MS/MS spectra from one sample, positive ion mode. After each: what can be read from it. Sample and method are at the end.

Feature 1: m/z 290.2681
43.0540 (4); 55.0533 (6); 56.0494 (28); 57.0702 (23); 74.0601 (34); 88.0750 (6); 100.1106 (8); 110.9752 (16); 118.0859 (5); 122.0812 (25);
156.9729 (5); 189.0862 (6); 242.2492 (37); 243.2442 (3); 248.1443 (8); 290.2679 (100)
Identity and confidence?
Ion C16H36NO3+, likely [M+H]+ of C16H35NO3; structure open. Likely class: Organonitrogen compounds. (p = 0.75). Eluted at 51.9 min.
Possible structures for C16H35NO3 [M+H]+ (probability): N,N-bis(2-hydroxyethyl)dodecan-1-amine oxide, CCCCCCCCCCCC[N+]([O-])(CCO)CCO: 38%; something else: 62%

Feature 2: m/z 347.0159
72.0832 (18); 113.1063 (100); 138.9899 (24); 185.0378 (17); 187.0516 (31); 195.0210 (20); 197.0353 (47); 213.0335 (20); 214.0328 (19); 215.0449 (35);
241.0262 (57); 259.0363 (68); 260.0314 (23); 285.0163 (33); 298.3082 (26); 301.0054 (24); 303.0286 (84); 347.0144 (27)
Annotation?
Fragments with one fitting formula: 113.1063 C6H13N2+. Eluted at 52.1 min.

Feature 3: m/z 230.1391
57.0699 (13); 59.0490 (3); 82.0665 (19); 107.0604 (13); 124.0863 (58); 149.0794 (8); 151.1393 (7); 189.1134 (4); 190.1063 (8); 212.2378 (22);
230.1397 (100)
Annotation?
Composition C12H16N5+; not identified further. Likely class: Diazines. A better scan would help confirm this. (p = 0.98). Eluted at 52.1 min.

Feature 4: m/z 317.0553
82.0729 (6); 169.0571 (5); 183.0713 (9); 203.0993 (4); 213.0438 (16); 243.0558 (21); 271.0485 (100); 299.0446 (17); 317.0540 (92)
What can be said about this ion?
Ranked ion formulas (unconfirmed): C10H13N4O6S+ (score 0.15, explains 78%). Losses from the precursor: H2O to 299.0446, C2H2O3 to 243.0558. Eluted at 52.2 min.

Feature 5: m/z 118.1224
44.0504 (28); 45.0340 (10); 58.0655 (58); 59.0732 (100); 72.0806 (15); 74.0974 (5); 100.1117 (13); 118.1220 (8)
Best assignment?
Likely N,N-Diethylethanolamine, CCN(CC)CCO (C6H15NO, [M+H]+). Likely class: Organonitrogen compounds. (p = 0.80). Eluted at 52.4 min.
Possible structures for C6H15NO [M+H]+ (probability): N,N-Diethylethanolamine, CCN(CC)CCO: 80%; something else: 20%

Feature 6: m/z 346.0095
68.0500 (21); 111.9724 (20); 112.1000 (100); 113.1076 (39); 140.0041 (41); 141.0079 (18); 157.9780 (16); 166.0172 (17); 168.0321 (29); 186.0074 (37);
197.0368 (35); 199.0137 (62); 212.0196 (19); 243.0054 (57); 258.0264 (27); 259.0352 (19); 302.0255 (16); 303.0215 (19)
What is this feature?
Fragments with one fitting formula: 113.1076 C6H13N2+, 68.0500 C4H6N+. Eluted at 52.4 min.

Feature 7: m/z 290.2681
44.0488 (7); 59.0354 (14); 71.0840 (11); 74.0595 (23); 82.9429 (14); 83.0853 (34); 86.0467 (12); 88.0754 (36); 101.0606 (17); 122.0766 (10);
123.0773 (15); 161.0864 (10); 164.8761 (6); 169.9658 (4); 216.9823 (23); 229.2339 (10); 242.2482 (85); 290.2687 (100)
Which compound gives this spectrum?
Ion C16H36NO3+, likely [M+H]+ of C16H35NO3; structure open. A better scan would help confirm this. (p = 0.77). Eluted at 52.5 min.

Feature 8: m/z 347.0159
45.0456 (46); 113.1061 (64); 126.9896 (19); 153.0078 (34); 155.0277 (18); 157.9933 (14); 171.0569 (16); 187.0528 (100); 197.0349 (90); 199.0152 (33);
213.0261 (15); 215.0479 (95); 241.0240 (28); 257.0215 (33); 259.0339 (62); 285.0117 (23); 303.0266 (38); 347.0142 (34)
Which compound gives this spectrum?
Ranked ion formulas (unconfirmed): C9H14N2NaO7P2+ (score 0.12, explains 91%). Losses from the precursor: CO2 to 303.0266. Fragments with one fitting formula: 113.1061 C6H13N2+. Eluted at 52.6 min.

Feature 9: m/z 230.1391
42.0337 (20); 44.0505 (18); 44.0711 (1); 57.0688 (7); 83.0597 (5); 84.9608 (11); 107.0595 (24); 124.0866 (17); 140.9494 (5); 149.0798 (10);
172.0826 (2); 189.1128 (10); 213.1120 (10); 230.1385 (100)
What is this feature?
Tentative composition C12H16N5+. (p = 0.80). Eluted at 52.8 min.

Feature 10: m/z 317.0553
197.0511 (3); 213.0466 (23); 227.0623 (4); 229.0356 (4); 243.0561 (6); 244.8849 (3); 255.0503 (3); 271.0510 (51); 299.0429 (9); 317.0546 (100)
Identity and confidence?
Ranked ion formulas (unconfirmed): C15H10FN2O5+ (score 0.74, explains 73%); C13H14N2NaO4S+ (score 0.15, explains 79%). Top candidate: [M+H]+ of C15H9FN2O5. Losses from the precursor: CH2O2 to 271.0510, C2H2O3 to 243.0561. Eluted at 52.8 min.

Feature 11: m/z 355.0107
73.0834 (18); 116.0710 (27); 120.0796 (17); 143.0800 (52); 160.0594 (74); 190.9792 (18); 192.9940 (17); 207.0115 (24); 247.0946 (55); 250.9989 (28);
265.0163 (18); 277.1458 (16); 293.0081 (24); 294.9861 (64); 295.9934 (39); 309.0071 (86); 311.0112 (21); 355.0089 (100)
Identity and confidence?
Tentative composition C15H10ClF2N2O2S+. Eluted at 52.8 min.

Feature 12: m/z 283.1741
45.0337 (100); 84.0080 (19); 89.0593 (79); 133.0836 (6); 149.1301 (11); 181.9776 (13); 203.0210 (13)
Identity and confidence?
Ranked ion formulas (unconfirmed): C12H27O7+ (score 0.57, explains 45%). Top candidate: [M+H]+ of C12H26O7. Fragments with one fitting formula: 89.0593 C4H9O2+, 45.0337 C2H5O+. Eluted at 52.9 min.

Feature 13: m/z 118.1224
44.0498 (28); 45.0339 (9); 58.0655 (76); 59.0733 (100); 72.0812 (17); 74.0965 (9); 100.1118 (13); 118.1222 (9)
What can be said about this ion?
Likely N,N-Diethylethanolamine, CCN(CC)CCO (C6H15NO, [M+H]+). Likely class: Organonitrogen compounds. (p = 0.80). Eluted at 52.9 min.
Possible structures for C6H15NO [M+H]+ (probability): N,N-Diethylethanolamine, CCN(CC)CCO: 80%; something else: 20%

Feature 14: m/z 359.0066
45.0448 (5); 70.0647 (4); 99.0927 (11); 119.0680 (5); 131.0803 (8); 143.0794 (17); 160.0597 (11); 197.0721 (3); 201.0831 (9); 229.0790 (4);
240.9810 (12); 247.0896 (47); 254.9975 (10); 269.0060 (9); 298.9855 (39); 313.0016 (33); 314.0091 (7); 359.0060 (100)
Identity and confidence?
Losses from the precursor: CH2O2 to 313.0016, C2H4O2 to 298.9855. Fragments with one fitting formula: 131.0803 C5H11N2O2+, 99.0927 C5H11N2+, 70.0647 C4H8N+. Eluted at 53.0 min.

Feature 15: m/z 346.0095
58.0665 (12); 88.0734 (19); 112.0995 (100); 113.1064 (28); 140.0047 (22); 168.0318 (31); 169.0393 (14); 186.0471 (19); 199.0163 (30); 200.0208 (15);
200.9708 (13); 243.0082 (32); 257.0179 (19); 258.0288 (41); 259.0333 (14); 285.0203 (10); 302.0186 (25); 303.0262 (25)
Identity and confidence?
Losses from the precursor: CO2 to 302.0186. Fragments with one fitting formula: 113.1064 C6H13N2+. Eluted at 53.1 min.

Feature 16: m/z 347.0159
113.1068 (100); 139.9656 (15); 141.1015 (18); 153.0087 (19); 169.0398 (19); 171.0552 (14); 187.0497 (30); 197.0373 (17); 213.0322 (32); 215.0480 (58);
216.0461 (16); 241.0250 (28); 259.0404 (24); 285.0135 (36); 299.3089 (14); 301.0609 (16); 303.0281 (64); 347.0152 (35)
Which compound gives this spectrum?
Tentative composition C10H16N2NaO4S3+. A better scan would help confirm this. (p = 0.73). Eluted at 53.2 min.

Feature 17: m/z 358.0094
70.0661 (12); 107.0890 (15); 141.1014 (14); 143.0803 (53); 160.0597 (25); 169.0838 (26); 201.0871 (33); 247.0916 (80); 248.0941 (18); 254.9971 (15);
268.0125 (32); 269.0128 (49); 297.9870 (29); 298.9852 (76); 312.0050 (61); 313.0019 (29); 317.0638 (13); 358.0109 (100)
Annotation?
Losses from the precursor: CH2O2 to 312.0050. Fragments with one fitting formula: 70.0661 C4H8N+. Eluted at 53.3 min.

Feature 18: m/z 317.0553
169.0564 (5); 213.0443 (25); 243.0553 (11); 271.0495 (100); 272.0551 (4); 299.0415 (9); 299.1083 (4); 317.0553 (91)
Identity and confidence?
Ranked ion formulas (unconfirmed): C10H13N4O6S+ (score 0.18, explains 59%). Losses from the precursor: CH2O2 to 271.0495, C2H2O3 to 243.0553. Eluted at 53.3 min.

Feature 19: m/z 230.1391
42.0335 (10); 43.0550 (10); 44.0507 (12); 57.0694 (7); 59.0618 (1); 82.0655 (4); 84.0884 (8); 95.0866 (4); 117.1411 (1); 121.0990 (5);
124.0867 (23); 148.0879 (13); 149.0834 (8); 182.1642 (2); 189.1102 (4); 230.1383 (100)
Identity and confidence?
Tentative composition C12H16N5+. (p = 0.67). Eluted at 53.4 min.

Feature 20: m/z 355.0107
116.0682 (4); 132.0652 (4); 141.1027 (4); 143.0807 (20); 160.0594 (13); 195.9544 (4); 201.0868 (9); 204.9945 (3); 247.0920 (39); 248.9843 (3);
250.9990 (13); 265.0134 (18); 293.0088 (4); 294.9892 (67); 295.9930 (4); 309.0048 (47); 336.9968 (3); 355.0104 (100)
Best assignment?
Losses from the precursor: CH2O2 to 309.0048, C2H4O2 to 294.9892. Fragments with one fitting formula: 143.0807 C6H11N2O2+, 141.1027 C7H13N2O+, 132.0652 C5H10NO3+. Eluted at 53.4 min.

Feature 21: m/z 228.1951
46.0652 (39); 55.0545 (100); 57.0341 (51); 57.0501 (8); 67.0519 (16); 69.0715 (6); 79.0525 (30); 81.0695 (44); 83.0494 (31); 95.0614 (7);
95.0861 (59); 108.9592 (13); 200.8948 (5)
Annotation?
Ion C13H26NO2+, likely [M+H]+ of C13H25NO2; structure open. (p = 0.81). Eluted at 53.4 min.

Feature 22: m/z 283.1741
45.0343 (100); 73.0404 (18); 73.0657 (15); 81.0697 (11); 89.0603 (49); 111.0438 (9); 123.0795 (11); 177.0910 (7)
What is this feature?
Likely Hexaethylene glycol, OCCOCCOCCOCCOCCOCCO (C12H26O7, [M+H]+). Likely class: Organooxygen compounds. (p = 0.85). Eluted at 53.4 min.
Possible structures for C12H26O7 [M+H]+ (probability): Hexaethylene glycol, OCCOCCOCCOCCOCCOCCO: 85%; something else: 15%

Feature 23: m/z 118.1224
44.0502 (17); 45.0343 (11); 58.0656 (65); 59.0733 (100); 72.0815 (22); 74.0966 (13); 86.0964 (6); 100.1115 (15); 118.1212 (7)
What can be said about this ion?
Likely N,N-Diethylethanolamine, CCN(CC)CCO (C6H15NO, [M+H]+). Likely class: Organonitrogen compounds. (p = 0.80). Eluted at 53.5 min.
Possible structures for C6H15NO [M+H]+ (probability): N,N-Diethylethanolamine, CCN(CC)CCO: 80%; something else: 20%

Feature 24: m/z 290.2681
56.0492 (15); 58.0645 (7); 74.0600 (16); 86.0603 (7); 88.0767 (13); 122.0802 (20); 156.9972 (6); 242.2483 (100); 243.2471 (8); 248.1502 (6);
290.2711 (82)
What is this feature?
Tentatively N,N-bis(2-hydroxyethyl)dodecan-1-amine oxide, CCCCCCCCCCCC[N+]([O-])(CCO)CCO or a related isomer (C16H35NO3, [M+H]+). Likely class: Organonitrogen compounds. (p = 0.51). Eluted at 53.5 min.
Possible structures for C16H35NO3 [M+H]+ (probability): N,N-bis(2-hydroxyethyl)dodecan-1-amine oxide, CCCCCCCCCCCC[N+]([O-])(CCO)CCO: 30%; something else: 70%

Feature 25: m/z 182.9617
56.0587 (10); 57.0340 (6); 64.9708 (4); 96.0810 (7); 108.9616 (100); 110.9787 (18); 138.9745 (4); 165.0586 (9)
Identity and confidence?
Likely inorganic or metal-containing ion. A better scan would help confirm this. (p = 0.78). Eluted at 53.6 min.

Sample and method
Species: Homo sapiens
Instrument: 6545 Q-TOF LC/MS
Run details: dose: 10 uL injection
Study: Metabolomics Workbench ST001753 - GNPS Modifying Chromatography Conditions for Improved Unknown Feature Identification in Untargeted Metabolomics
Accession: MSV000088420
